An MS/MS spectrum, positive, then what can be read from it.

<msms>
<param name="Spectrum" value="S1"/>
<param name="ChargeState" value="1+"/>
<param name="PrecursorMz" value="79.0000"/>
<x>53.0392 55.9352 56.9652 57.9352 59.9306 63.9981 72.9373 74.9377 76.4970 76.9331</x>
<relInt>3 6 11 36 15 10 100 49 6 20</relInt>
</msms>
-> Reads as inorganic or metal-containing ion. Confidence 0.80. tR 7.8 min.

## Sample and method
Organism: Mus musculus
Instrument: Q Exactive
Treatment: intermittent hypoxia and hypercapnia
Genotype: Ldlr knockout
Time: age 14 weeks
Method: RPLC positive mode Q Exactive
Material: feces
Medium: high-fat diet
Health: obstructive sleep apnea model
Study: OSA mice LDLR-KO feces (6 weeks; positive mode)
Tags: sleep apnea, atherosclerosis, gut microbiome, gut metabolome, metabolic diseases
